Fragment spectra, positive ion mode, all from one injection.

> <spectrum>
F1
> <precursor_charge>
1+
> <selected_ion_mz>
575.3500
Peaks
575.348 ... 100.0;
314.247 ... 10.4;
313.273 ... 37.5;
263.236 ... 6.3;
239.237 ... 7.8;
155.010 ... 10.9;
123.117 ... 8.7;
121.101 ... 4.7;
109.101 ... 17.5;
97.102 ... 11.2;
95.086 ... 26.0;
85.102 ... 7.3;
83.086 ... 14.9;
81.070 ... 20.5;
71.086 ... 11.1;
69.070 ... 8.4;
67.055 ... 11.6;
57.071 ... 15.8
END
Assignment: By mass alone: 123.117 C9H15+, 121.101 C9H13+, 109.101 C8H13+, 97.102 C7H13+, 95.086 C7H11+, 85.102 C6H13+, 83.086 C6H11+, 81.070 C6H9+, 71.086 C5H11+, 69.070 C5H9+, 67.055 C5H7+, 57.071 C4H9+. Candidate ion formulas, none certain: C35H47N2O5+ 0.11. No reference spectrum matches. tR 438 s.

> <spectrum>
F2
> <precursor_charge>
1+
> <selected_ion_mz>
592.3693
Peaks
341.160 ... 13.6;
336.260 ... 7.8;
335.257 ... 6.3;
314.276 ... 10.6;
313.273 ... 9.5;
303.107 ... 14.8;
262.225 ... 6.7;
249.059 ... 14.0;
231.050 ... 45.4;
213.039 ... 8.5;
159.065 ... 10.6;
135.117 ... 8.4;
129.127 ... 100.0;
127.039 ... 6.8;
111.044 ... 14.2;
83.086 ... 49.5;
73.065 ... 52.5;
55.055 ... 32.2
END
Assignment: Best ion formula, uncertain: C29H54NO11+. Confidence 0.65. tR 442 s.
Annotated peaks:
55.055 C4H7+
73.065 C4H9O+
83.086 C6H11+
111.044 C6H7O2+
127.039 C6H7O3+
129.127 C8H17O+
135.117 C10H15+
159.065 C7H11O4+
213.039 C9H9O6+
231.050 C9H11O7+
249.059 C9H13O8+
303.107 C13H19O8+
313.273 C19H37O3+
335.257 C21H35O3+

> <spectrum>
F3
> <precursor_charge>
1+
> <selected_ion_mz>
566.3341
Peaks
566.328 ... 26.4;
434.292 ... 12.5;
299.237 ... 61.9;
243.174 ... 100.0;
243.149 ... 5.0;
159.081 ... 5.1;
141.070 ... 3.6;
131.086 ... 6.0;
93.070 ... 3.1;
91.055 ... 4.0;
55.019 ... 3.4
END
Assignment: Precursor loses C5H8O4 to 434.292. By mass alone: 131.086 C10H11+. Candidate ion formulas, none certain: C30H48NO9+ 0.30; C27H52NO9S+ 0.09. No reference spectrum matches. tR 444 s.

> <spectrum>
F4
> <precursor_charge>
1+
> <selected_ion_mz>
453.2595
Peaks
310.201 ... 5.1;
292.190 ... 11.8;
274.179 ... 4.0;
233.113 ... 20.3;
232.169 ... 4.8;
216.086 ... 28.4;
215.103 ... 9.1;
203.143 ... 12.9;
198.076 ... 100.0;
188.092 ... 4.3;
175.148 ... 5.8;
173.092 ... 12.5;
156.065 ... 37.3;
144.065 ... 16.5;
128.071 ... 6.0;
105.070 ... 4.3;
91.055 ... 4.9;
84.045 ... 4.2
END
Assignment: Best ion formula, uncertain: C23H37N2O7+. Confidence 0.84. tR 445 s.
Annotated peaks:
84.045 C4H6NO+
91.055 C7H7+
105.070 C8H9+
128.071 C6H10NO2+
144.065 C6H10NO3+
156.065 C7H10NO3+
173.092 C7H13N2O3+
175.148 C13H19+
188.092 C8H14NO4+
198.076 C9H12NO4+
203.143 C14H19O+
215.103 C9H15N2O4+
216.086 C9H14NO5+
232.169 C15H22NO+
233.113 C9H17N2O5+
274.179 C17H24NO2+ loss of C6H13NO5
292.190 C17H26NO3+ loss of C6H11NO4
310.201 C17H28NO4+ loss of C6H9NO3

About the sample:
Organism or sample type: Eryngium yuccifolium
Acquired on: Orbitrap Fusion
Sample: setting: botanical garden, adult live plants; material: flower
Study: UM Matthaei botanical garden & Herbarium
